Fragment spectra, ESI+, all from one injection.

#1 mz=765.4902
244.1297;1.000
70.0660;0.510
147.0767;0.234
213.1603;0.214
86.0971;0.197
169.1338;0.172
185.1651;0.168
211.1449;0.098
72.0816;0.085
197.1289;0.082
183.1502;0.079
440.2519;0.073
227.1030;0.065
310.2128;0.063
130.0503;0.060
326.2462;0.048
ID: Ion C37H65N8O9+, likely [M+H]+ of C37H64N8O9; structure open. (p = 0.75). RT 328 s.

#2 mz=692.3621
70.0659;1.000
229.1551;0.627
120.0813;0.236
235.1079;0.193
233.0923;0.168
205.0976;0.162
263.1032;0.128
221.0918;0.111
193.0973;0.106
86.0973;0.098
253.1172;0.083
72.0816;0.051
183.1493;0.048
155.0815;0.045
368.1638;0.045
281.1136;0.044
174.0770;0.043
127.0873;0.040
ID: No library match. No formula scored well. By mass alone: 120.0813 C8H10N+, 86.0973 C5H12N+, 70.0659 C4H8N+. Often a marker: 120.0813 (phenylalanine immonium), 70.0659 (proline immonium); isomers are possible. RT 329 s.

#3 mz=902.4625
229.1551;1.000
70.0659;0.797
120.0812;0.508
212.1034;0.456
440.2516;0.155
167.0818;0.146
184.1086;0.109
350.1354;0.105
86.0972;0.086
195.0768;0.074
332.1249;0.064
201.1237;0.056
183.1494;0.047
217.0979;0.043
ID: Tentatively CCC(C)C(NC(=O)C1CCCN1C(=O)C(CC(N)=O)NC(=O)C1CCCN1C(=O)C(NC(=O)C(CC(=O)O)NC(=O)C(CO)NC(=O)C(N)Cc1ccccc1)C(C)CC)C(=O)O or a related isomer (C42H63N9O13, [M+H]+). (p = 0.51). RT 330 s.
Candidates for C42H63N9O13 [M+H]+, with the chance of each: CCC(C)C(NC(=O)C1CCCN1C(=O)C(CC(N)=O)NC(=O)C1CCCN1C(=O)C(NC(=O)C(CC(=O)O)NC(=O)C(CO)NC(=O)C(N)Cc1ccccc1)C(C)CC)C(=O)O (28%); CCC(C)C(NC(=O)C(CC(=O)O)NC(=O)C(CO)NC(=O)C(N)Cc1ccccc1)C(=O)N1CCCC1C(=O)NC(CC(N)=O)C(=O)N1CCCC1C(=O)NC(CC(C)C)C(=O)O (in silico) (3%); other (69%)

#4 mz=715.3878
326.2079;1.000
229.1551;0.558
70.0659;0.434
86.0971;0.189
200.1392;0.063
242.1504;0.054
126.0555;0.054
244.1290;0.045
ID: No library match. No formula scored well. By mass alone: 126.0555 C6H8NO2+, 86.0971 C5H12N+, 70.0659 C4H8N+. Often a marker: 86.0971 (leucine or isoleucine immonium), 70.0659 (proline immonium); isomers are possible. RT 331 s.

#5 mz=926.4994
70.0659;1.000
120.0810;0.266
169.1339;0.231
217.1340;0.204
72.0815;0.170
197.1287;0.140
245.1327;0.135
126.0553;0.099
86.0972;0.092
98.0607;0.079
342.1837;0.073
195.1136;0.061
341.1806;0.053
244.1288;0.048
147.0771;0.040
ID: Tentatively CCC(C)C(NC(=O)C(Cc1ccccc1)NC(=O)C1CCCN1C(=O)C1CCCN1C(=O)C(N)C(C)C)C(=O)NC(CCC(N)=O)C(=O)N1CCCC1C(=O)NC(CCC(=O)O)C(=O)O or a related isomer (C45H67N9O12, [M+H]+). (p = 0.52). RT 332 s.
Candidates for C45H67N9O12 [M+H]+, with the chance of each: CCC(C)C(NC(=O)C(Cc1ccccc1)NC(=O)C1CCCN1C(=O)C1CCCN1C(=O)C(N)C(C)C)C(=O)NC(CCC(N)=O)C(=O)N1CCCC1C(=O)NC(CCC(=O)O)C(=O)O (15%); CC(C)CC(NC(=O)C(Cc1ccccc1)NC(=O)C1CCCN1C(=O)C1CCCN1C(=O)C(N)C(C)C)C(=O)NC(CCC(N)=O)C(=O)N1CCCC1C(=O)NC(CCC(=O)O)C(=O)O (in silico) (4%); other (81%)

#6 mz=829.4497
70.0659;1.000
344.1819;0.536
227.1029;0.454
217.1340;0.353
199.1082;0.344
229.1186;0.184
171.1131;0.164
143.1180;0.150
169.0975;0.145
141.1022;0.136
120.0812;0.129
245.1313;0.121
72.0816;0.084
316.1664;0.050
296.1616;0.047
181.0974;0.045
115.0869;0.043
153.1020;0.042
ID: Best ion formula, uncertain: C40H61N8O11+. (p = 0.53). RT 334 s.

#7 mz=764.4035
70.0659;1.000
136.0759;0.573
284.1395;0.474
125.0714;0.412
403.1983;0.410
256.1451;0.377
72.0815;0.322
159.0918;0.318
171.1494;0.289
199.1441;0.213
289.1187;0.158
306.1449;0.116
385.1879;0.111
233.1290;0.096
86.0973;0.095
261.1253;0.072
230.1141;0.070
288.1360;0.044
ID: [M+H]+ of C39H53N7O9; probably CC(C)C(N)C(=O)NC(C(=O)NC(Cc1ccc(O)cc1)C(=O)N1CCCC1C(=O)NC(Cc1c[nH]c2ccccc12)C(=O)NC(C(=O)O)C(C)O)C(C)C or a near isomer. Likely class: Polypeptides. (p = 0.78). RT 334 s.
Candidates for C39H53N7O9 [M+H]+, with the chance of each: CC(C)C(N)C(=O)NC(C(=O)NC(Cc1ccc(O)cc1)C(=O)N1CCCC1C(=O)NC(Cc1c[nH]c2ccccc12)C(=O)NC(C(=O)O)C(C)O)C(C)C (78%); other (22%)

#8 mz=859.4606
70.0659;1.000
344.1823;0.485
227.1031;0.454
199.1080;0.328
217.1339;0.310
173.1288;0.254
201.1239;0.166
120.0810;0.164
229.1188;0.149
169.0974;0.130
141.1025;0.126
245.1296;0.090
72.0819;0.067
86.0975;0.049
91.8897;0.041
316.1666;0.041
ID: Best ion formula, uncertain: C41H63N8O12+. (p = 0.84). RT 334 s.

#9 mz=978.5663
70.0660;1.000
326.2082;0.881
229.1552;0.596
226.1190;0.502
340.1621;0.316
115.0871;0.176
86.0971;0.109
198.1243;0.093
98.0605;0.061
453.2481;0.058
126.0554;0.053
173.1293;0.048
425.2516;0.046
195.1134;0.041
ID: Best ion formula, uncertain: C45H76N11O13+. (p = 0.59). RT 335 s.

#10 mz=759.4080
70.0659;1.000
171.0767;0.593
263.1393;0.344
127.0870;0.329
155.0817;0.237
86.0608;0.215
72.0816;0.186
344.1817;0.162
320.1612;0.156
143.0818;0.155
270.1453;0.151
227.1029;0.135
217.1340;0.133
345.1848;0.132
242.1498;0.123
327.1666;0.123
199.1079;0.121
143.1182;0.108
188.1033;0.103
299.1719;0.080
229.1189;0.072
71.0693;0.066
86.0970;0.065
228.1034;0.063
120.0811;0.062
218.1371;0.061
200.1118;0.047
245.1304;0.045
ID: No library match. No formula scored well. By mass alone: 171.0767 C7H11N2O3+, 127.0870 C6H11N2O+, 70.0659 C4H8N+. Often a marker: 70.0659 (proline immonium); isomers are possible. RT 335 s.

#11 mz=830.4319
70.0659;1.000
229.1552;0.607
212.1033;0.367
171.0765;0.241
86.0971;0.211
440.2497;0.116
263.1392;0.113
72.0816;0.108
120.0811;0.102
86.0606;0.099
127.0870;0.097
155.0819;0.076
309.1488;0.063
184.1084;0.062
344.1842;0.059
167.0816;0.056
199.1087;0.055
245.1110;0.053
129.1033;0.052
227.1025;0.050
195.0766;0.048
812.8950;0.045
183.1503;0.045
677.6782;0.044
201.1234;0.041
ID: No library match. No formula scored well. By mass alone: 171.0765 C7H11N2O3+, 86.0971 C5H12N+, 70.0659 C4H8N+. Often a marker: 86.0971 (leucine or isoleucine immonium), 70.0659 (proline immonium); isomers are possible. RT 337 s.

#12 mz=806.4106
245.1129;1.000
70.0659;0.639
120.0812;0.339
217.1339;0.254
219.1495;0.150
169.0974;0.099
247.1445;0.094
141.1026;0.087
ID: [M+H]+ of C41H55N7O10; probably CC(NC(=O)C(NC(=O)C(N)Cc1ccccc1)C(C)C)C(=O)N1CCCC1C(=O)NC(Cc1ccccc1)C(=O)N1CCCC1C(=O)NC(CCC(=O)O)C(=O)O or a near isomer. Likely class: Carboxylic acids and derivatives. (p = 0.74). RT 337 s.
Candidates for C41H55N7O10 [M+H]+, with the chance of each: CC(NC(=O)C(NC(=O)C(N)Cc1ccccc1)C(C)C)C(=O)N1CCCC1C(=O)NC(Cc1ccccc1)C(=O)N1CCCC1C(=O)NC(CCC(=O)O)C(=O)O (74%); other (26%)

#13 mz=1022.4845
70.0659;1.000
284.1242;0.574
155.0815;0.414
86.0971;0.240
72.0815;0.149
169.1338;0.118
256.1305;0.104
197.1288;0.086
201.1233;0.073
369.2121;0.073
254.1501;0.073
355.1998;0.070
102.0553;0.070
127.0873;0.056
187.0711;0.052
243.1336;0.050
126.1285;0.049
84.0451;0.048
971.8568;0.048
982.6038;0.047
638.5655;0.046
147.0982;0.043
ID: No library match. No formula scored well. By mass alone: 86.0971 C5H12N+, 72.0815 C4H10N+, 70.0659 C4H8N+. Often a marker: 86.0971 (leucine or isoleucine immonium), 70.0659 (proline immonium); isomers are possible. RT 338 s.

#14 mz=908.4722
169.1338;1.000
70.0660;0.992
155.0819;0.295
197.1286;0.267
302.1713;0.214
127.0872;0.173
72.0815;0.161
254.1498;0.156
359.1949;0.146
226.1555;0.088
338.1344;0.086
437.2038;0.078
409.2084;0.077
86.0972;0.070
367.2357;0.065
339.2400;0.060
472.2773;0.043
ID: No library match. No formula scored well. By mass alone: 169.1338 C9H17N2O+, 155.0819 C7H11N2O2+, 70.0660 C4H8N+. Often a marker: 70.0660 (proline immonium); isomers are possible. RT 340 s.

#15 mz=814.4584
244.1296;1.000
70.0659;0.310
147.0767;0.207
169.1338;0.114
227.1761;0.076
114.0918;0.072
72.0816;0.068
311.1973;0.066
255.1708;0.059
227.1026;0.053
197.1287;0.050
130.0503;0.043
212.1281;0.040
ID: Best ion formula, uncertain: C37H64N7O13+. (p = 0.80). RT 341 s.

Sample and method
Acquired on: Q Exactive
Treatment: chemical mixture added
Extract: methanol-water 1:1
Run type: medium control
Time: 24 h
Method: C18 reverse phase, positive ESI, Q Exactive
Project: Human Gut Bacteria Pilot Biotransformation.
Keywords: biotransformation, hamburger
